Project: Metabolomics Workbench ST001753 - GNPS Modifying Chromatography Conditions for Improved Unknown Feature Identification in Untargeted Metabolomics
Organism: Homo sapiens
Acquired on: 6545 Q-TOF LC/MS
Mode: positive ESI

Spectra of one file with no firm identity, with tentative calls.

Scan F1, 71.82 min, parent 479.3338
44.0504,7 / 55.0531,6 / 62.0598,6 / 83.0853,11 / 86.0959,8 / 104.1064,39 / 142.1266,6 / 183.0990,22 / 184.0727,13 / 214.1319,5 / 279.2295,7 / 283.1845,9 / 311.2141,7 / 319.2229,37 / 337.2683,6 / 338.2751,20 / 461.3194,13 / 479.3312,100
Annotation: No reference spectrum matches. No formula scored well. Fragments with one fitting formula: 104.1064 C5H14NO+, 86.0959 C5H12N+, 83.0853 C6H11+, 62.0598 C2H8NO+.

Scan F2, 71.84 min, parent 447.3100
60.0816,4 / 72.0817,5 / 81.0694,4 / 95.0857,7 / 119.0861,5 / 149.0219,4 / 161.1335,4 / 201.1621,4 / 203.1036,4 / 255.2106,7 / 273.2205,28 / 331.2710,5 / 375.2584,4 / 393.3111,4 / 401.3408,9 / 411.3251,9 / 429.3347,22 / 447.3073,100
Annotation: Best ion formula, uncertain: C27H43O5+.

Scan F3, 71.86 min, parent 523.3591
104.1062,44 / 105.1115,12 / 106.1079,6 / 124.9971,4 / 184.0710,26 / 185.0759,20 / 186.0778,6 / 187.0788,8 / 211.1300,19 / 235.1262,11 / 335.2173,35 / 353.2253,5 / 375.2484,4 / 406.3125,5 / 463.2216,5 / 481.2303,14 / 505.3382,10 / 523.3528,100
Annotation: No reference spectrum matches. No formula scored well.

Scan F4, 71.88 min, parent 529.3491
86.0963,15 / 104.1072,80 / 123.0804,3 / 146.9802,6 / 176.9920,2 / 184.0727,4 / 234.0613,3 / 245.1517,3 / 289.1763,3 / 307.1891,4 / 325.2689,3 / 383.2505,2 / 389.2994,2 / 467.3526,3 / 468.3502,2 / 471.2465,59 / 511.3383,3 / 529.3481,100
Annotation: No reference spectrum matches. No formula scored well. Fragments with one fitting formula: 104.1072 C5H14NO+, 86.0963 C5H12N+.

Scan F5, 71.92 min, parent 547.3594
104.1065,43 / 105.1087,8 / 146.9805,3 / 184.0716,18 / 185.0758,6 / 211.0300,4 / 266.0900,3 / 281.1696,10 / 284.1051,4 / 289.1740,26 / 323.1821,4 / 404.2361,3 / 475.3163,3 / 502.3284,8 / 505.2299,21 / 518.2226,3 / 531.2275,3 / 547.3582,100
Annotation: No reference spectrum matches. No formula scored well. Fragments with one fitting formula: 104.1065 C5H14NO+.

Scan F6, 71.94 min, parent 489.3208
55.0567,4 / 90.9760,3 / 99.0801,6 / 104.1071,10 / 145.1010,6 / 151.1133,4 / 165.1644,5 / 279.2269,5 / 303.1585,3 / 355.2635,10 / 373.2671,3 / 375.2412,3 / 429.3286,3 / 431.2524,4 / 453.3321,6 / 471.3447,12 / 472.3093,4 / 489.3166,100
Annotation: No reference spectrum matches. No formula scored well. Fragments with one fitting formula: 145.1010 C11H13+, 104.1071 C5H14NO+, 99.0801 C6H11O+.

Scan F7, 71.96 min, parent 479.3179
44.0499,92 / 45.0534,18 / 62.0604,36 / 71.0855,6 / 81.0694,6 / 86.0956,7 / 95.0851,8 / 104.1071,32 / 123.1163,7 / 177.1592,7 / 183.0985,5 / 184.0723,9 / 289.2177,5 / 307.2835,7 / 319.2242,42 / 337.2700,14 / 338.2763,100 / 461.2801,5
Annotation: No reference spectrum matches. No formula scored well. Fragments with one fitting formula: 123.1163 C9H15+, 104.1071 C5H14NO+, 95.0851 C7H11+, 81.0694 C6H9+, 71.0855 C5H11+.

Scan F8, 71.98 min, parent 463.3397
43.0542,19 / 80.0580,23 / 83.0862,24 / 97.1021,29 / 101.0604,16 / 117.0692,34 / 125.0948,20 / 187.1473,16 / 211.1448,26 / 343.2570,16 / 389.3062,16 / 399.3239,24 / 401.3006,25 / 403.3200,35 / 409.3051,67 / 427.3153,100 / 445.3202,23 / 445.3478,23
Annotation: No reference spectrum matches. No formula scored well. Precursor loses CH2O2 + H2O to 399.3239. Fragments with one fitting formula: 43.0542 C3H7+.

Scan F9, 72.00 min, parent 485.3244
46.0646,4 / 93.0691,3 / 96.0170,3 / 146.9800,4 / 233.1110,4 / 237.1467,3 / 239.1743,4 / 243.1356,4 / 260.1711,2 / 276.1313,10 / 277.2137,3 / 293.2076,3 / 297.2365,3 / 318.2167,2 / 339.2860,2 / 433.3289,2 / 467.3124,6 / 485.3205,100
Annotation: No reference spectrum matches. No formula scored well. Precursor loses H2O to 467.3124. Fragments with one fitting formula: 46.0646 C2H8N+.

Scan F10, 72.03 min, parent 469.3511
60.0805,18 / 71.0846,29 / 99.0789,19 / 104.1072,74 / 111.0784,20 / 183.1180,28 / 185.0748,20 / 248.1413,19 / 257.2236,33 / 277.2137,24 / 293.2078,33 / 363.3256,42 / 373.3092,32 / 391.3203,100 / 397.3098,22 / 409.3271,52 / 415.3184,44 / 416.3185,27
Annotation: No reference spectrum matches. No formula scored well. Precursor loses 3 H2O to 415.3184. Fragments with one fitting formula: 104.1072 C5H14NO+, 60.0805 C3H10N+.

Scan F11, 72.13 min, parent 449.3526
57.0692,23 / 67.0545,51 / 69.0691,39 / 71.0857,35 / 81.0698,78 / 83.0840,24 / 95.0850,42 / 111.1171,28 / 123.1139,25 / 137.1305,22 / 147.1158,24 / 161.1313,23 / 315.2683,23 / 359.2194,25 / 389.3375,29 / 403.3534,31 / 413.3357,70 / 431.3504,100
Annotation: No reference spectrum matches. No formula scored well. Fragments with one fitting formula: 111.1171 C8H15+, 95.0850 C7H11+, 81.0698 C6H9+, 71.0857 C5H11+, 67.0545 C5H7+.

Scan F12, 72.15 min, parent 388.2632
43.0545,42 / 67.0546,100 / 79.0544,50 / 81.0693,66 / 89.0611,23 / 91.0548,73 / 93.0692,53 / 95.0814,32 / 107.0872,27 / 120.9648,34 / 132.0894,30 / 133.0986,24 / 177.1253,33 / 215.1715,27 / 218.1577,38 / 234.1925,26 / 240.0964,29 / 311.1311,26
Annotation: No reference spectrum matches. No formula scored well. Fragments with one fitting formula: 81.0693 C6H9+, 79.0544 C6H7+, 43.0545 C3H7+.

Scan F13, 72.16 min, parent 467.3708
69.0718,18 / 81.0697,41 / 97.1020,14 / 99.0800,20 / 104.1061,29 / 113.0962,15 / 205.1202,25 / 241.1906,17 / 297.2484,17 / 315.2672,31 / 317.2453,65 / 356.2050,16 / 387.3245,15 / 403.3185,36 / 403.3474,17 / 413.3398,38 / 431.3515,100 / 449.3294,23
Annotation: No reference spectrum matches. No formula scored well. Fragments with one fitting formula: 113.0962 C7H13O+, 99.0800 C6H11O+, 81.0697 C6H9+.

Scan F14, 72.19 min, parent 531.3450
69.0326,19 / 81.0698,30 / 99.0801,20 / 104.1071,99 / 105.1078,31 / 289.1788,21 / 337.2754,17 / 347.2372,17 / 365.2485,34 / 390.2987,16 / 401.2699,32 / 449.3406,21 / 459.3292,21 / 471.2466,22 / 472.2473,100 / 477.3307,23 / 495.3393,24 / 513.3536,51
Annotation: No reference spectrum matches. No formula scored well. Fragments with one fitting formula: 104.1071 C5H14NO+, 99.0801 C6H11O+, 81.0698 C6H9+.

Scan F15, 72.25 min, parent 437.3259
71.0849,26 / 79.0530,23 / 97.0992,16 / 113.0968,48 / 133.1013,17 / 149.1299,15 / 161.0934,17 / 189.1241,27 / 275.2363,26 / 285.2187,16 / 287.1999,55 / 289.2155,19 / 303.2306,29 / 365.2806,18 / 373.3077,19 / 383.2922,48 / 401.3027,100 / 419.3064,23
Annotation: Best ion formula, uncertain: C26H45O5+.

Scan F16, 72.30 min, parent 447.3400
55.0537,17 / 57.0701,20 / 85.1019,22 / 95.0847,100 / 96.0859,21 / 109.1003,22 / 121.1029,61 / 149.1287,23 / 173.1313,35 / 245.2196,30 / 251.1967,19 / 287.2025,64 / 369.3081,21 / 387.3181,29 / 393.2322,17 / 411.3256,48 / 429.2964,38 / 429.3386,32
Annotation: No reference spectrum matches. No formula scored well. Precursor loses C2H4O2 to 387.3181. Fragments with one fitting formula: 149.1287 C6H17N2O2+, 57.0701 C4H9+, 55.0537 C4H7+.

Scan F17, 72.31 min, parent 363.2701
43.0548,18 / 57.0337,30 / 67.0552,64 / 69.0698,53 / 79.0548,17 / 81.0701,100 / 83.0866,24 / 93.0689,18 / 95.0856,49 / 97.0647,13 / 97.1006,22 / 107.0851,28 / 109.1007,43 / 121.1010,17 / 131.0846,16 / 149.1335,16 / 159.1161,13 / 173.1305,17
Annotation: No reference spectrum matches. No formula scored well. Fragments with one fitting formula: 159.1161 C12H15+, 121.1010 C9H13+, 109.1007 C8H13+, 107.0851 C8H11+, 97.1006 C7H13+, 97.0647 C6H9O+, 95.0856 C7H11+, 81.0701 C6H9+, 69.0698 C5H9+, 57.0337 C3H5O+.

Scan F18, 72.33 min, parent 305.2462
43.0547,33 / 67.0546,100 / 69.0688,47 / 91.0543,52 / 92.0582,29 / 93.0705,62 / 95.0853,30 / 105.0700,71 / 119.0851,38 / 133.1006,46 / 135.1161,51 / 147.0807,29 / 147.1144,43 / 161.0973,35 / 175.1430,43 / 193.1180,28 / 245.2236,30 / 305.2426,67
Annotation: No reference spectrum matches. No formula scored well. Fragments with one fitting formula: 133.1006 C10H13+, 119.0851 C9H11+, 105.0700 C8H9+, 95.0853 C7H11+, 91.0543 C7H7+, 67.0546 C5H7+.

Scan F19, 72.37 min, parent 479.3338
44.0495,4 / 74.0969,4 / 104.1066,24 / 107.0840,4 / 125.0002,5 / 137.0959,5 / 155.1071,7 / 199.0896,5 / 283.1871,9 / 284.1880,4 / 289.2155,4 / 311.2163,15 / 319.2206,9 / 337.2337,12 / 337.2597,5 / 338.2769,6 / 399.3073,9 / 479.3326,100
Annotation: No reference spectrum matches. No formula scored well. Fragments with one fitting formula: 137.0959 C9H13O+, 104.1066 C5H14NO+, 44.0495 C2H6N+.

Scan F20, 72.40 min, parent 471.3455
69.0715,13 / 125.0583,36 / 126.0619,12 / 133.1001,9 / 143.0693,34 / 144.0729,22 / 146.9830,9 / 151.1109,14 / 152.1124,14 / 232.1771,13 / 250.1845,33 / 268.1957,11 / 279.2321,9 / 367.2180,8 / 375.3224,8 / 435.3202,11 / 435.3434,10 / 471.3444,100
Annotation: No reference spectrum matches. No formula scored well.

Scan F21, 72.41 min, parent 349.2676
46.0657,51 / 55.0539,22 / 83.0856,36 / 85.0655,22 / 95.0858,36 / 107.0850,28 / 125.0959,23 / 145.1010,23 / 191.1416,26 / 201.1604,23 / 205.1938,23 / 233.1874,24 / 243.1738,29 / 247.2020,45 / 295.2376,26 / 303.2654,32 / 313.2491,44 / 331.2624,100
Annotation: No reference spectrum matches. No formula scored well. Fragments with one fitting formula: 145.1010 C11H13+, 125.0959 C8H13O+, 107.0850 C8H11+, 95.0858 C7H11+, 83.0856 C6H11+, 55.0539 C4H7+.

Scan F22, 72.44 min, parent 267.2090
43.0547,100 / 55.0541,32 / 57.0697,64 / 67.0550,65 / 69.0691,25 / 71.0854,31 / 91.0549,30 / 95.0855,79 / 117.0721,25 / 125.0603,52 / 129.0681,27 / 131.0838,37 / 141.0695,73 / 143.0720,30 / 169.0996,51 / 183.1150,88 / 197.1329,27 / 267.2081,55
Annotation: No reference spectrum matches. No formula scored well. Fragments with one fitting formula: 141.0695 C11H9+, 95.0855 C7H11+, 71.0854 C5H11+, 57.0697 C4H9+, 55.0541 C4H7+.

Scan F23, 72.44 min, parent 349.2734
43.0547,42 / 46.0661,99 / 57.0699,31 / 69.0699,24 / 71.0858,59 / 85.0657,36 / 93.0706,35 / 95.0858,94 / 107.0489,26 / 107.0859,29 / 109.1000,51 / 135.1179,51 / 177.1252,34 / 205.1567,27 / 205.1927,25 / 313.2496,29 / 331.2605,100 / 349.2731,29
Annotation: Composition C22H37O3+; not identified further.

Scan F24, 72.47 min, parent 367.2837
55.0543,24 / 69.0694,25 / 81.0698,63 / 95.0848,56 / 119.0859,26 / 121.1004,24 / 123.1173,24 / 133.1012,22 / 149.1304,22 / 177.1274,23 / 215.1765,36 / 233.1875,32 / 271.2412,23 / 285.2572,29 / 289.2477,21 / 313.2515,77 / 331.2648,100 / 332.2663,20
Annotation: Best ion formula, uncertain: C22H39O4+. This scan alone may not settle the call. (p = 0.82).
Assigned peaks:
  313.2515 C22H33O+
  285.2572 C21H33+
  271.2412 C20H31+
  177.1274 C12H17O+
  133.1012 C10H13+
  123.1173 C9H15+
  121.1004 C9H13+
  119.0859 C9H11+
  95.0848 C7H11+
  81.0698 C6H9+
  69.0694 C5H9+
  55.0543 C4H7+

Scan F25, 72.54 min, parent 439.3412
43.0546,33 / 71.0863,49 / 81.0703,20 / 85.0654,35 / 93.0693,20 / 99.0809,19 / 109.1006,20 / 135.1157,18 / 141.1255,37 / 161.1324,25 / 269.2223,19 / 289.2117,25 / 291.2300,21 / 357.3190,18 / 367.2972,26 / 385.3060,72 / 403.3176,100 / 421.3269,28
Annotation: Best ion formula, uncertain: C26H47O5+.
